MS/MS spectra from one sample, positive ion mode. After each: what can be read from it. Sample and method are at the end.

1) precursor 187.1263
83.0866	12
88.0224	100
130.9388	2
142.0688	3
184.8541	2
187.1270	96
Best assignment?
No confident match or formula. RT = 6.4 min

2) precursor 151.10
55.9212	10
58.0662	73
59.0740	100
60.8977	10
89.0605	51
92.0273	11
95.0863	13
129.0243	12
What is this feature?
Fragments with one fitting formula: 95.0863 C7H11+. RT = 6.3 min

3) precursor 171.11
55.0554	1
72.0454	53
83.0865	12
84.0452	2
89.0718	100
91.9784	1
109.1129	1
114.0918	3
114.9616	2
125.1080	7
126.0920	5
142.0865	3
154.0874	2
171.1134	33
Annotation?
Fragments with one fitting formula: 89.0718 C3H9N2O+. RT = 6.9 min

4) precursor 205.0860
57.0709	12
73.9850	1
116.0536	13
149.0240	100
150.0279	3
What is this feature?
Unknown. RT = 6.6 min

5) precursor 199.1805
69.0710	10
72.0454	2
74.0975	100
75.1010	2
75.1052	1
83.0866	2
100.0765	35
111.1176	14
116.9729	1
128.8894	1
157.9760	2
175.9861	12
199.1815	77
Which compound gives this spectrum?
Fragments with one fitting formula: 111.1176 C8H15+, 100.0765 C5H10NO+. RT = 6.6 min

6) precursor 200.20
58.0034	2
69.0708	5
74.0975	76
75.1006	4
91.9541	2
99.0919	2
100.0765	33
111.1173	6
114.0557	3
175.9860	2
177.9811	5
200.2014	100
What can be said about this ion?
Fragments with one fitting formula: 111.1173 C8H15+, 100.0765 C5H10NO+. RT = 6.8 min

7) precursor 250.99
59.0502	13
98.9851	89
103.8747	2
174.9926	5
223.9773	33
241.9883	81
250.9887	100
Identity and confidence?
Reads as inorganic or metal-containing ion. Estimated probability 0.80. RT = 7.0 min

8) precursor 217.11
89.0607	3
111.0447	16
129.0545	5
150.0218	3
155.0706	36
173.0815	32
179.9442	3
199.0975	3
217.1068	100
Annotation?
Not annotated. RT = 6.4 min

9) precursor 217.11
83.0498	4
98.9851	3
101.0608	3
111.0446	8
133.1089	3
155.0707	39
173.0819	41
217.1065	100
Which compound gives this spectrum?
Fragments with one fitting formula: 173.0819 C8H13O4+, 83.0498 C5H7O+. RT = 6.8 min

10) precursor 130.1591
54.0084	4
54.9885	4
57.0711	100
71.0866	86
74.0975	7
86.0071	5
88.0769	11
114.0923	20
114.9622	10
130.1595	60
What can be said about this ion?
No annotation. RT = 6.9 min

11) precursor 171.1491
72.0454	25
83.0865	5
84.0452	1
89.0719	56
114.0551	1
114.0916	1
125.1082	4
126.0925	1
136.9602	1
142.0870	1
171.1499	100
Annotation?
Fragments with one fitting formula: 125.1082 C7H13N2+, 89.0719 C3H9N2O+. RT = 6.9 min

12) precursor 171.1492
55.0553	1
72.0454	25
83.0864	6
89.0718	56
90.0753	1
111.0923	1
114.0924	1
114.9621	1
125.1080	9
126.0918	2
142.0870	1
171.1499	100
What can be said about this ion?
Fragments with one fitting formula: 125.1080 C7H13N2+, 89.0718 C3H9N2O+, 83.0864 C6H11+. RT = 7.1 min

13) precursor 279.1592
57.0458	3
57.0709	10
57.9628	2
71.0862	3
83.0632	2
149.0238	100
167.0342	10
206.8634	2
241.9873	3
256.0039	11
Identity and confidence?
No annotation. RT = 6.3 min

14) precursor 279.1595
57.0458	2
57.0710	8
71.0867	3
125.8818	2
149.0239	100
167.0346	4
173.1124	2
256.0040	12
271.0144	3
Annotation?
No annotation. RT = 7.0 min

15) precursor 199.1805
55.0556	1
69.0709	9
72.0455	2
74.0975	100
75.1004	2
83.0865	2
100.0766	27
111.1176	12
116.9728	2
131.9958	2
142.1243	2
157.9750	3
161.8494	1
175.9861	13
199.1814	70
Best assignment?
Fragments with one fitting formula: 111.1176 C8H15+, 100.0766 C5H10NO+. RT = 6.8 min

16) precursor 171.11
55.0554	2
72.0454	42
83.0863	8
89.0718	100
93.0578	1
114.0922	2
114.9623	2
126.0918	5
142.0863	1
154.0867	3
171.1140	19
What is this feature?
Fragments with one fitting formula: 89.0718 C3H9N2O+. RT = 6.5 min

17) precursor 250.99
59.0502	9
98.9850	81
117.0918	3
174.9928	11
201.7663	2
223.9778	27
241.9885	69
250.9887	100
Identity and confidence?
Reads as inorganic or metal-containing ion. Estimated probability 0.80. RT = 6.8 min

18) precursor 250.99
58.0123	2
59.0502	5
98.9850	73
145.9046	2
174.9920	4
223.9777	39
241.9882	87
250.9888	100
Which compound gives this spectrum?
Reads as inorganic or metal-containing ion. Estimated probability 0.80. RT = 6.4 min

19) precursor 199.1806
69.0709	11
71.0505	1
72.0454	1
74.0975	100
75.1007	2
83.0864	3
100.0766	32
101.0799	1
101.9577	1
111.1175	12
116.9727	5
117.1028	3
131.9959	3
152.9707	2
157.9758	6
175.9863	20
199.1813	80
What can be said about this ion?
Fragments with one fitting formula: 111.1175 C8H15+, 100.0766 C5H10NO+. RT = 7.0 min

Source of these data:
Species: Mesorhizobium_sp
Acquired on: Q Exactive
Study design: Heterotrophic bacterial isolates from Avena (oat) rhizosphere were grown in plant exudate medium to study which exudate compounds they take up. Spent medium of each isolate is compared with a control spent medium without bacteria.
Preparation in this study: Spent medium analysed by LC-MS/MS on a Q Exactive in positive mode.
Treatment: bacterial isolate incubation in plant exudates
Strain: URHA0056
Material: spent medium
Method: Q Exactive, positive mode, LC-MS/MS
Project: Avena isolates exudates uptake
MassIVE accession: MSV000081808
